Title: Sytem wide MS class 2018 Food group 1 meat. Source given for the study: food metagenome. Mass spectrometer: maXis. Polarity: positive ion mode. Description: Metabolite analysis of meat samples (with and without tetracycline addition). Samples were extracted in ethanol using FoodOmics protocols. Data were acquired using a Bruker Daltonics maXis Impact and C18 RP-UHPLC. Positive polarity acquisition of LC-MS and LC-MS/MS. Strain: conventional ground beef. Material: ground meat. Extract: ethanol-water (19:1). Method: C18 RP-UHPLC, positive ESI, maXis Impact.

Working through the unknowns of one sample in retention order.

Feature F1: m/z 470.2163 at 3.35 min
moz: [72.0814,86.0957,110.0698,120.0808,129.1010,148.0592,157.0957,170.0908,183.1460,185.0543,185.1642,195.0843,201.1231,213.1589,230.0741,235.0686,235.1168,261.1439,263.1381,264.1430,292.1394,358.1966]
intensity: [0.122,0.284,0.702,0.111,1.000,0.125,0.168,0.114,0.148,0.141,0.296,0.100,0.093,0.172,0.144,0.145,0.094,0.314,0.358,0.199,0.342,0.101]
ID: Fragments with one fitting formula: 120.0808 C8H10N+, 86.0957 C5H12N+, 72.0814 C4H10N+. Commonly read as 86.0957 (leucine or isoleucine immonium), though other structures fit.

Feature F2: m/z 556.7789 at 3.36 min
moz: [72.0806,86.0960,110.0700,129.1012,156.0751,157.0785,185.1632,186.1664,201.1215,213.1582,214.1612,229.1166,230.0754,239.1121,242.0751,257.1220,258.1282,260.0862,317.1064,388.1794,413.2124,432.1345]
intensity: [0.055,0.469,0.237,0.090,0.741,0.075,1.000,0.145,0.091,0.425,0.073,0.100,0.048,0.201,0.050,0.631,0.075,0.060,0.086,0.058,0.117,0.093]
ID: Fragments with one fitting formula: 86.0960 C5H12N+, 72.0806 C4H10N+. Commonly read as 86.0960 (leucine or isoleucine immonium), though other structures fit.

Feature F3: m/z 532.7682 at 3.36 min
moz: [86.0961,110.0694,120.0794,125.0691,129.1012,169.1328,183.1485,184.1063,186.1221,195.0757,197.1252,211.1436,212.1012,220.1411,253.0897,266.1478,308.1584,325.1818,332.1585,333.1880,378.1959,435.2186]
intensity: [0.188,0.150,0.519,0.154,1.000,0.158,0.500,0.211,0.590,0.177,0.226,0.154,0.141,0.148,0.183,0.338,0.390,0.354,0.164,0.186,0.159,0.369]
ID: Fragments with one fitting formula: 86.0961 C5H12N+. Commonly read as 86.0961 (leucine or isoleucine immonium), though other structures fit.

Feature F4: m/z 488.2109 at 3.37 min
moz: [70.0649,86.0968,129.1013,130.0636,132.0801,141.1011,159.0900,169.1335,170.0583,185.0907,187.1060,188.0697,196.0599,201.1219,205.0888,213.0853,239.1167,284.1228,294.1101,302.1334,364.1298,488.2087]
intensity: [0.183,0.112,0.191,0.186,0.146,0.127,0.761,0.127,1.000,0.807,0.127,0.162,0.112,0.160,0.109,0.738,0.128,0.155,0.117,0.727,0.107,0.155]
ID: Fragments with one fitting formula: 169.1335 C9H17N2O+, 132.0801 C9H10N+, 86.0968 C5H12N+, 70.0649 C4H8N+. Commonly read as 70.0649 (proline immonium), though other structures fit.

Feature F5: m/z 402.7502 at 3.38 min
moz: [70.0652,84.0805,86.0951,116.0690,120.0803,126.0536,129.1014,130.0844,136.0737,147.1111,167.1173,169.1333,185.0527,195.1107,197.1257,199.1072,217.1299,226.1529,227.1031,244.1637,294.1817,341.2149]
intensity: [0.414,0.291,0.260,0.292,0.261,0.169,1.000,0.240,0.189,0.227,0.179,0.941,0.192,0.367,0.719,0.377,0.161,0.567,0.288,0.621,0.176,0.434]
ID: Fragments with one fitting formula: 169.1333 C9H17N2O+, 120.0803 C8H10N+, 84.0805 C5H10N+, 70.0652 C4H8N+. Commonly read as 120.0803 (phenylalanine immonium), 84.0805 (lysine or pipecolate immonium), 70.0652 (proline immonium), though other structures fit.

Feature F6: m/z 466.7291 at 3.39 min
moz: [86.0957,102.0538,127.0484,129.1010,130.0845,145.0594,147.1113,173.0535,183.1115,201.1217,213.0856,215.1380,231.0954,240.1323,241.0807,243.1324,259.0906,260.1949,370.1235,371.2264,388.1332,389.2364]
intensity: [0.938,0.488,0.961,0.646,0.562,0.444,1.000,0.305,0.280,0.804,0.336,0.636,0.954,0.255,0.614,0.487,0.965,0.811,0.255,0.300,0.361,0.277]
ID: Fragments with one fitting formula: 86.0957 C5H12N+. Commonly read as 86.0957 (leucine or isoleucine immonium), though other structures fit.

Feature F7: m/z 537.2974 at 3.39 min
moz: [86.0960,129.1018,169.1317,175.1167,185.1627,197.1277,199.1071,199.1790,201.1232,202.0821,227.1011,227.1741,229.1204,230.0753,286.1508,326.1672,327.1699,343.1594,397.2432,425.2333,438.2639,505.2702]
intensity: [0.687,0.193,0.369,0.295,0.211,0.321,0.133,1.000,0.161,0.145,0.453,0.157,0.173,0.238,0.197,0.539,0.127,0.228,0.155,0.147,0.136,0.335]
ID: Neutral losses: CH4O to 505.2702. Fragments with one fitting formula: 86.0960 C5H12N+. Commonly read as 86.0960 (leucine or isoleucine immonium), though other structures fit.

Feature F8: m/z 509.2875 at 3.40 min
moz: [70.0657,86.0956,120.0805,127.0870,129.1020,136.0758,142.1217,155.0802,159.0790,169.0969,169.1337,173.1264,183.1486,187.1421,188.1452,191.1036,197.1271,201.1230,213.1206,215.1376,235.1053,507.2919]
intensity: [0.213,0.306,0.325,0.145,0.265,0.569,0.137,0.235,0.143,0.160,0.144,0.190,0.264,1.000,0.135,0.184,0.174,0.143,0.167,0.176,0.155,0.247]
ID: Fragments with one fitting formula: 169.1337 C9H17N2O+, 169.0969 C8H13N2O2+, 136.0758 C8H10NO+, 129.1020 C6H13N2O+, 127.0870 C6H11N2O+, 120.0805 C8H10N+, 86.0956 C5H12N+, 70.0657 C4H8N+. Commonly read as 136.0758 (tyrosine immonium), 120.0805 (phenylalanine immonium), 86.0956 (leucine or isoleucine immonium), though other structures fit.
